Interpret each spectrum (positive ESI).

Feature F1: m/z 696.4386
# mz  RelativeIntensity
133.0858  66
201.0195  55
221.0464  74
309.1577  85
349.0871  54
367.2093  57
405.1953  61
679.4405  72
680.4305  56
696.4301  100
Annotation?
Ion formula probably C30H66NO16+. A better scan would help confirm this. RT 3.2 min.

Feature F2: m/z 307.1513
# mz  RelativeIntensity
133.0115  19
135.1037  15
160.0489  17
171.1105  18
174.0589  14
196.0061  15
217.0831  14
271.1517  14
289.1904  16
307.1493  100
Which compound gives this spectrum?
Ion formula probably C15H24NaO5+. Another ion of the same compound would help confirm this. Some main peaks are unassigned, so the spectrum may be mixed. RT 3.2 min.

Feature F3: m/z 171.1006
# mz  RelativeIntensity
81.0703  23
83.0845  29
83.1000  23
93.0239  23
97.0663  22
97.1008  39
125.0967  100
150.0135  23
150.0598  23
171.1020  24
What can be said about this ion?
The ion is C9H15O3+. Some main peaks are unassigned, so the spectrum may be mixed. RT 3.3 min.

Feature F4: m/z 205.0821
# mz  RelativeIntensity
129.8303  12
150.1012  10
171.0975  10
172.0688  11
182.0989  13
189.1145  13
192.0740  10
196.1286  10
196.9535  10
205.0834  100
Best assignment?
The ion is C10H14NaO3+. Another ion of the same compound would help confirm this. RT 3.3 min.

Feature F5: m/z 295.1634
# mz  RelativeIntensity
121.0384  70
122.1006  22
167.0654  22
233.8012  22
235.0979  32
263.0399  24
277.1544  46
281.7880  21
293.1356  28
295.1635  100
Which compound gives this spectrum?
Ion formula probably C15H23N2O4+. A better scan would help confirm this. Some main peaks are unassigned, so the spectrum may be mixed. RT 3.3 min.

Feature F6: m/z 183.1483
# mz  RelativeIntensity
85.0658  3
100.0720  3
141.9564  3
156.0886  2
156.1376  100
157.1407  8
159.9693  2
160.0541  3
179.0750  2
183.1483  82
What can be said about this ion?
Likely formula C10H18N2O ([M+H]+, ion C10H19N2O+). A better scan would help confirm this. (p = 0.91). RT 3.3 min.
Peak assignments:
183.1483 C10H19N2O+ precursor
156.1376 C9H18NO+ (HCN lost)

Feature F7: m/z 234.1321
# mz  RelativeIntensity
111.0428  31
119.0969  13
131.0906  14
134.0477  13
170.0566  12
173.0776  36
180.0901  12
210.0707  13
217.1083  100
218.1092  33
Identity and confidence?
Ion formula probably C10H20NO5+. RT 3.4 min.

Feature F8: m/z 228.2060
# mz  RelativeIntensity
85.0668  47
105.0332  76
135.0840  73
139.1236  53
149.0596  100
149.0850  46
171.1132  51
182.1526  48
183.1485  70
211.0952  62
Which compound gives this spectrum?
Ion formula probably C12H26N3O+. The call may need more than this one scan. Some main peaks are unassigned, so the spectrum may be mixed. RT 3.4 min.

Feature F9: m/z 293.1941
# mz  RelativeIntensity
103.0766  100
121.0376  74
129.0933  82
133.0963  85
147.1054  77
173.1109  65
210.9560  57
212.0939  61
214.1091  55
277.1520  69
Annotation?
Ion formula probably C14H29O6+. Another ion of the same compound would help confirm this. Some main peaks are unassigned, so the spectrum may be mixed. RT 3.4 min.

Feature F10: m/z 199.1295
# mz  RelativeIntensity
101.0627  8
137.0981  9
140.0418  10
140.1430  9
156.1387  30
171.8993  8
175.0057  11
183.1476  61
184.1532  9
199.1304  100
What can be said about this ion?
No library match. No confident formula. RT 3.4 min.

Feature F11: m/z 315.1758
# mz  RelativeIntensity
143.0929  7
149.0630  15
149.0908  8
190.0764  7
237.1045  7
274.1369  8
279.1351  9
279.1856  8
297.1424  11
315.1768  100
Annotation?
Ion formula probably C14H28NaO6+. Another ion of the same compound would help confirm this. RT 3.4 min.

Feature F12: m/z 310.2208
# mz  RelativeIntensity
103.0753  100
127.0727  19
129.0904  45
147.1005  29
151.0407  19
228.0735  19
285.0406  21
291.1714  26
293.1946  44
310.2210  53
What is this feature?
Ion formula probably C14H32NO6+. A better scan would help confirm this. Some main peaks are unassigned, so the spectrum may be mixed. RT 3.4 min.

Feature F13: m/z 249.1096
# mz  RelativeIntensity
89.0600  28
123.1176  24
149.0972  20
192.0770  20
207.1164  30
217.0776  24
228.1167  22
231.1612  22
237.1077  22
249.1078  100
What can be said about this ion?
Ion formula probably C12H18NaO4+. Another ion of the same compound would help confirm this. RT 3.5 min.

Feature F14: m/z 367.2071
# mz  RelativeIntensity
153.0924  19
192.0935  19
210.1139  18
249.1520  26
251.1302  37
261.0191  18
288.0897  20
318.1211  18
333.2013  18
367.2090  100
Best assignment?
Ion formula probably C18H32NaO6+. Another ion of the same compound would help confirm this. Some main peaks are unassigned, so the spectrum may be mixed. RT 3.5 min.

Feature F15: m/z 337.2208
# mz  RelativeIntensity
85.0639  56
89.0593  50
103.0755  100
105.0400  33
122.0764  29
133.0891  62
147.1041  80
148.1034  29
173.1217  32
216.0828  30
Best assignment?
Ion formula probably C16H33O7+. A better scan would help confirm this. Some main peaks are unassigned, so the spectrum may be mixed. RT 3.5 min.

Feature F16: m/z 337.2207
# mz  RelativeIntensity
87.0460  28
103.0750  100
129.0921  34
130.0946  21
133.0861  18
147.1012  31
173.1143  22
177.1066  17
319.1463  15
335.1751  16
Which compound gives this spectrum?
Likely formula C16H32O7 ([M+H]+, ion C16H33O7+). Some main peaks are unassigned, so the spectrum may be mixed. RT 3.5 min.

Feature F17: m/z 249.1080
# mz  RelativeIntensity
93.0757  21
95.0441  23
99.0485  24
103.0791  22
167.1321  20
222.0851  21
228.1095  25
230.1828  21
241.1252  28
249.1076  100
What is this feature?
Ion formula probably C12H18NaO4+. Another ion of the same compound would help confirm this. Some main peaks are unassigned, so the spectrum may be mixed. RT 3.5 min.

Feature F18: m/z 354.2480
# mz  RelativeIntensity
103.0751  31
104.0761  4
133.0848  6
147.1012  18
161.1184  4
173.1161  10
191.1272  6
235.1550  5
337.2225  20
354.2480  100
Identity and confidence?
Ion formula probably C16H36NO7+. Another ion of the same compound would help confirm this. (p = 0.70). RT 3.5 min.
Peak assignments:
354.2480 C16H36NO7+ precursor
337.2225 C16H33O7+ (NH3 lost)
235.1550 C11H23O5+
191.1272 C9H19O4+
173.1161 C9H17O3+
161.1184 C11H15N+•
147.1012 C7H15O3+
133.0848 C6H13O3+
103.0751 C5H11O2+

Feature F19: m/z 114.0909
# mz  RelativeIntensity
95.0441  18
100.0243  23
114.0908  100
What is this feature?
Ion formula probably C6H12NO+. A better scan would help confirm this. RT 3.5 min.

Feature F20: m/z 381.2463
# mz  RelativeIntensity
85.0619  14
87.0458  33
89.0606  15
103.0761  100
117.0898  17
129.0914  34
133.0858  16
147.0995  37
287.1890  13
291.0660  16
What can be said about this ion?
Ion formula probably C18H37O8+. Some main peaks are unassigned, so the spectrum may be mixed. RT 3.6 min.

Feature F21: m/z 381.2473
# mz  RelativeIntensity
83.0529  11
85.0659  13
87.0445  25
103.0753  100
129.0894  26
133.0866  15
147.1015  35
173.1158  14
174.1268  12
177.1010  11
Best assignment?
Ion formula probably C18H37O8+. (p = 0.80). RT 3.6 min.
Candidates, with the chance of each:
COCCOCCOCCOCCOCCOCCOCCOCCOC as [M+H-H2O]+ (30%)
C=COCCCOCCOCCOCCOCCOCCOCCOC as [M+H]+ (4%)
COCCOCCOCCOCCOCCOCCOC(=O)C(C)(C)C as [M+H]+ (4%)
C=CCOCCOCCOCCOCCOCCOCCOCCOC as [M+H]+ (3%)
other (59%)
Peak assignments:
173.1158 C9H17O3+
147.1015 C7H15O3+
133.0866 C6H13O3+
103.0753 C5H11O2+
87.0445 C4H7O2+

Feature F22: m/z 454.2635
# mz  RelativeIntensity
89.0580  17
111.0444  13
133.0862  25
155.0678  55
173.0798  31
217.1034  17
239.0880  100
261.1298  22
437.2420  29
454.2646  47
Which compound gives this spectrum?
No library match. No confident formula. Low-mass fragments fit 133.0862 C6H13O3+, 111.0444 C6H7O2+. RT 3.6 min.

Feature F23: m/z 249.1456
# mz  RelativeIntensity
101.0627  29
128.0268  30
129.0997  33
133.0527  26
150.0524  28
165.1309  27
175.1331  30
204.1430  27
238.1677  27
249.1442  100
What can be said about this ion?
Ion formula probably C13H22NaO3+. A better scan would help confirm this. Some main peaks are unassigned, so the spectrum may be mixed. RT 3.6 min.

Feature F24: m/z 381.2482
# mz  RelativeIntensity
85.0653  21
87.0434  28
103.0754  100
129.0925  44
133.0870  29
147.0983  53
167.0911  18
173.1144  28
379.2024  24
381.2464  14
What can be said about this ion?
Ion formula probably C18H37O8+. A better scan would help confirm this. RT 3.6 min.

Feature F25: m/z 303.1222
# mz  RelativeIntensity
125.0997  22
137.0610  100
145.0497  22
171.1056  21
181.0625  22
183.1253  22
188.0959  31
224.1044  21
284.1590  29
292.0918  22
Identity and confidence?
Ion formula probably C17H19O5+. Some main peaks are unassigned, so the spectrum may be mixed. RT 3.7 min.

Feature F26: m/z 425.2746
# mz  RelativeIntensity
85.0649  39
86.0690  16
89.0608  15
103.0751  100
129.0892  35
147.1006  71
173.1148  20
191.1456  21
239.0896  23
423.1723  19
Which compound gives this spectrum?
The ion is C20H41O9+. A better scan would help confirm this. Some main peaks are unassigned, so the spectrum may be mixed. RT 3.7 min.

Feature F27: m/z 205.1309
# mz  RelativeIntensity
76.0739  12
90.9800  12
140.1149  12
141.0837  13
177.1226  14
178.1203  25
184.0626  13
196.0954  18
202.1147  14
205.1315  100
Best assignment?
Ion formula probably C10H18N2NaO+. Another ion of the same compound would help confirm this. RT 3.7 min.

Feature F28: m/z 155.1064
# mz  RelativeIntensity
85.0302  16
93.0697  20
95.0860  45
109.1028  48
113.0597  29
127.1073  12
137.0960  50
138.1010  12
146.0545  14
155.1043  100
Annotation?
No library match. No confident formula. Mass differences fit H2O to 137.0960, C3H6 to 113.0597, C2H4O2 to 95.0860. Low-mass fragments fit 95.0860 C7H11+, 93.0697 C7H9+. RT 3.7 min.

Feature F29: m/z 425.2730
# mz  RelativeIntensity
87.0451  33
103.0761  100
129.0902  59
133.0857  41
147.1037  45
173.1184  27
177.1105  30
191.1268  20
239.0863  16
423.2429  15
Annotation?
Ion formula probably C20H41O9+. (p = 0.71). RT 3.7 min.
Candidates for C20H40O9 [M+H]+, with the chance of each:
CCC(C)C(=O)OCCOCCOCCOCCOCCOCCOCCOC (18%)
C=CCOCCOCCOCCOCCOCCOCCOCCOCCOC (6%)
C=COCCCOCCOCCOCCOCCOCCOCCOCCOC (5%)
COCCOCCOCCOCCOCCOCCOCCOC1CCCCO1 (4%)
other (67%)
Peak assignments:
191.1268 C9H19O4+
177.1105 C8H17O4+
133.0857 C6H13O3+
129.0902 C7H13O2+
103.0761 C5H11O2+

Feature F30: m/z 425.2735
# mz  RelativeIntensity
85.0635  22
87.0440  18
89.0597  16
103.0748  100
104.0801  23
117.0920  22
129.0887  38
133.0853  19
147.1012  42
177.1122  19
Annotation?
Likely formula C20H40O9 ([M+H]+, ion C20H41O9+). Class: Organooxygen compounds. (p = 0.86). RT 3.7 min.
Candidates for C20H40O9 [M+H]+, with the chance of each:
C=CCOCCOCCOCCOCCOCCOCCOCCOCCOC (47%)
C=C(C)OCCOCCOCCOCCOCCOCCOCCOCCOC (in silico) (3%)
other (50%)
Peak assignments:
177.1122 C8H17O4+
147.1012 C7H15O3+
133.0853 C6H13O3+
103.0748 C5H11O2+
89.0597 C4H9O2+
87.0440 C4H7O2+
85.0635 C5H9O+

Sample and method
Source: Homo sapiens
Mass spectrometer: maXis
This injection: clinical group: healthy; material: skin swab, pinky finger; method: C18 reverse phase, ESI positive, maXis Impact HD; extract: ethanol-water (1:1)
Study: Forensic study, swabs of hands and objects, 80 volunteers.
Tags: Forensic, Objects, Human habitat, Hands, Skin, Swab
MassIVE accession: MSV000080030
